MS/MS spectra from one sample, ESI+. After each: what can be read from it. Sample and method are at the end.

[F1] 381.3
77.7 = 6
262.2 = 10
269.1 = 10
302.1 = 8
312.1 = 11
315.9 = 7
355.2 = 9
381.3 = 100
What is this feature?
Best ion formula, uncertain: C21H42NaO4+. Another ion of the same compound would help confirm this. tR 8.2 min.

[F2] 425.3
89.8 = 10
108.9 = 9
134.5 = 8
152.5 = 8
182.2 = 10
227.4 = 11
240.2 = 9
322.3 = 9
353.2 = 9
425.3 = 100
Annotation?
Best ion formula, uncertain: C22H42NaO6+. Another ion of the same compound would help confirm this. tR 7.8 min.

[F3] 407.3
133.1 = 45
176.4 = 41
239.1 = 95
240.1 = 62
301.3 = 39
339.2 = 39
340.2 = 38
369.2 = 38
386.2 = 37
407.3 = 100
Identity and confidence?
Best ion formula, uncertain: C22H47O6+. A better scan would help confirm this. tR 6.7 min.

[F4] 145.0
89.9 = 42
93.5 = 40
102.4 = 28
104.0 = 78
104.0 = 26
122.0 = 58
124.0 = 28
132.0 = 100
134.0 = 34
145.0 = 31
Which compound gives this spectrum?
Best ion formula, uncertain: C5H2N2NaS+. The call may need more than this one scan. tR 6.5 min.

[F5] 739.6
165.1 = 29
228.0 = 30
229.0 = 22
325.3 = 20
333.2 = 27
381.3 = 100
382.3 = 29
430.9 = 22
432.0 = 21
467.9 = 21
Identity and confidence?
Best ion formula, uncertain: C42H84NaO8+. Another ion of the same compound would help confirm this. tR 8.2 min.

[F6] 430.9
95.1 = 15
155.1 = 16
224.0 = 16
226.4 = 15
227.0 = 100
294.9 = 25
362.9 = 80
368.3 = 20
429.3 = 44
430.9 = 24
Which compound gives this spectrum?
Reads as inorganic or metal-containing ion. A better scan would help confirm this. tR 9.2 min.

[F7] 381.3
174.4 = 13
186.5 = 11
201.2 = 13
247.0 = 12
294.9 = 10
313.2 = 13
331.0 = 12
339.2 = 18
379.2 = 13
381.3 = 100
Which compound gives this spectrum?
Best ion formula, uncertain: C21H42NaO4+. Another ion of the same compound would help confirm this. tR 8.2 min.

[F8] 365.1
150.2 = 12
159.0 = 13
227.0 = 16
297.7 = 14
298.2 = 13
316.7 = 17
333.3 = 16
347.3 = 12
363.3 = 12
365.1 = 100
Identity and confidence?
Best ion formula, uncertain: C20H22NaO5+. The call may need more than this one scan. tR 7.9 min.

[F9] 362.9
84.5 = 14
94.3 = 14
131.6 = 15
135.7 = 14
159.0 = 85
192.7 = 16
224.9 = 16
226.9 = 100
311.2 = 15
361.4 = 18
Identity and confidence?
Reads as inorganic or metal-containing ion. A better scan would help confirm this. tR 9.9 min.

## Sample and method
Study organism: Homo sapiens
Instrument: maXis
Study: 3D molecular analysis of skin surface -man -Woman. MS/MS Data
